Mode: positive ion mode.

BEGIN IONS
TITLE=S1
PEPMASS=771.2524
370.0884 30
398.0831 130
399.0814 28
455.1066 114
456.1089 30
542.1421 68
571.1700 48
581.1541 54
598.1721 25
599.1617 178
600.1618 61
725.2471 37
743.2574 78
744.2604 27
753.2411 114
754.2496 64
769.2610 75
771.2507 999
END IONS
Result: Precursor loses H2O to 753.2411, CO to 743.2574, CH2O2 to 725.2471. RT 132 s.

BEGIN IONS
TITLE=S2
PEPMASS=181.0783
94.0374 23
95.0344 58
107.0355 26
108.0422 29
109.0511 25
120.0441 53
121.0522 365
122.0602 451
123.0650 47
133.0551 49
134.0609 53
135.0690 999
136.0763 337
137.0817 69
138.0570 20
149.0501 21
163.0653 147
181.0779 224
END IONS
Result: Unknown. RT 135 s.

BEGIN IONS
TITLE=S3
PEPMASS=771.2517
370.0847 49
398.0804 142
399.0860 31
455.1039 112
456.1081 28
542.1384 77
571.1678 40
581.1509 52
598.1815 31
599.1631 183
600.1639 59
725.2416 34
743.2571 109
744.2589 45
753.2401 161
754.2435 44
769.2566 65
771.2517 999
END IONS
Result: Precursor loses H2O to 753.2401, CO to 743.2571, CH2O2 to 725.2416. RT 135 s.

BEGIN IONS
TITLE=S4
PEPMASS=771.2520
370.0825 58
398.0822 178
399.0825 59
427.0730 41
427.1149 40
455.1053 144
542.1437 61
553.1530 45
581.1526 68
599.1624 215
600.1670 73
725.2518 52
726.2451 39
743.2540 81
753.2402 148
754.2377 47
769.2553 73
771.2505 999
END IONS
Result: Precursor loses H2O to 753.2402, CO to 743.2540. RT 137 s.

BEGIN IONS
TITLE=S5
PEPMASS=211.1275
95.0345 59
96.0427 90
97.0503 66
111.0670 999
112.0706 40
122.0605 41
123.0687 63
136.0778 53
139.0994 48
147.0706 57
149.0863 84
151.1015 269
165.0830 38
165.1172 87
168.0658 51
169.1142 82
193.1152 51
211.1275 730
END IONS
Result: Small ions: 95.0345 C3H3N4+. RT 137 s.

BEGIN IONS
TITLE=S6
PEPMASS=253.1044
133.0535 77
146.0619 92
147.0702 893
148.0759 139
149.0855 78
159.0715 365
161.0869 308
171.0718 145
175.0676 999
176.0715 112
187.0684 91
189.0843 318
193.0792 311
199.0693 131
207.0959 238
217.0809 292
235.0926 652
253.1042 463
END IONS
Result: Precursor loses H2O to 235.0926. RT 140 s.

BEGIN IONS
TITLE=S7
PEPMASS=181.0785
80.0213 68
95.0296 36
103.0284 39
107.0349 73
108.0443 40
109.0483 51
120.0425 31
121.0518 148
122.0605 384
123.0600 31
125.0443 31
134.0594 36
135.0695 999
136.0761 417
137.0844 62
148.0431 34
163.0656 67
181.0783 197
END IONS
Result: Unknown. RT 142 s.

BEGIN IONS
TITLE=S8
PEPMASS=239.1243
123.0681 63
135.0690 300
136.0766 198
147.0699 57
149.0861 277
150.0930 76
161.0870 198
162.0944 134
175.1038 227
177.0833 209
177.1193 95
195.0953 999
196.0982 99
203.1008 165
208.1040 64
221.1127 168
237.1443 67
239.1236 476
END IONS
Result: Precursor loses H2O to 221.1127. RT 143 s.

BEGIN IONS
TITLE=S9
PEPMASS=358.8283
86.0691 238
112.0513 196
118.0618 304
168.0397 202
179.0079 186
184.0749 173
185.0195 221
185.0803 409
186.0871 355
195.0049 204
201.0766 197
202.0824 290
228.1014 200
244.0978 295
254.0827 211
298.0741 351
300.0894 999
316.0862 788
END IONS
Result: No confident match or formula. RT 144 s.

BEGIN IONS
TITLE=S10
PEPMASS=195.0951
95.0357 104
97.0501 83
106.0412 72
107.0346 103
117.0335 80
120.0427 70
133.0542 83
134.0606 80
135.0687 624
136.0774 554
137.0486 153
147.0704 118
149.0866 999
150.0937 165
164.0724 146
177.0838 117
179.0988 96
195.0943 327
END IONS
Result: Precursor loses H2O to 177.0838. Small ions: 97.0501 C3H5N4+. RT 144 s.

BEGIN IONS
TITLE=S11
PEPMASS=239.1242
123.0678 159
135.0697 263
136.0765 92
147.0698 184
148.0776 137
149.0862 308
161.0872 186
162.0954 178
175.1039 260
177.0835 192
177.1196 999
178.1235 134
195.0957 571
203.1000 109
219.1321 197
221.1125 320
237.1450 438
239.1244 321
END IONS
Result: Precursor loses H2O to 221.1125. RT 145 s.

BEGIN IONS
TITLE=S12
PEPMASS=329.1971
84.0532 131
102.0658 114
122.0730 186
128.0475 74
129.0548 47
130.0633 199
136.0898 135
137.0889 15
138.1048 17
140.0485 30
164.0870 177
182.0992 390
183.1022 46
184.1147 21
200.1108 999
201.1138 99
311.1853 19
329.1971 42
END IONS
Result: Tentative composition C17H29O6+. This scan alone may not settle the call. Some main peaks are unassigned, so the spectrum may be mixed. RT 148 s.

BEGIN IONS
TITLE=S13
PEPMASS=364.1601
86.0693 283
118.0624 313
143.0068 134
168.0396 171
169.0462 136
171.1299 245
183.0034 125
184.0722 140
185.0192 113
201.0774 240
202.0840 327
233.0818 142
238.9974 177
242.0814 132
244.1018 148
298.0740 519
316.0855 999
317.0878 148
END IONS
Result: Small ions: 168.0396 C6H6N3O3+. RT 148 s.

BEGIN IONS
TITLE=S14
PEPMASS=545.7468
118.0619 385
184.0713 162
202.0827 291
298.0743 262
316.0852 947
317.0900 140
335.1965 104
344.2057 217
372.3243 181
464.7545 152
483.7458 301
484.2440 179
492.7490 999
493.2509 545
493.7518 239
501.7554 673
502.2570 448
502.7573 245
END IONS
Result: Precursor loses CO2 to 501.7554. RT 148 s.

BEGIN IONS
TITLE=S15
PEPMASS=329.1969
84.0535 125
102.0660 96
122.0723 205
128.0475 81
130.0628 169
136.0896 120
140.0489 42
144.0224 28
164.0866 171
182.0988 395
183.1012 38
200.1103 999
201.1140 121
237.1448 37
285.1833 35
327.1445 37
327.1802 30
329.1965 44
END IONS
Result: Tentative composition C17H29O6+. This scan alone may not settle the call. Some main peaks are unassigned, so the spectrum may be mixed. RT 150 s.

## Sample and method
Species named by the depositors: Several mushrooms species
Acquired on: impact HD
Study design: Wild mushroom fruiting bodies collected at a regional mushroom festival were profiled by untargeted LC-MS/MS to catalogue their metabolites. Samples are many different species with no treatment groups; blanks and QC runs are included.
Material: mushroom fruiting body tissue
Setting: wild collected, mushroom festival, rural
Extract: methanol
Data set: Mount Pisgah Mushrooms 2019 Samples
Tags: Mushrooms, Mount Pisgah
Accession: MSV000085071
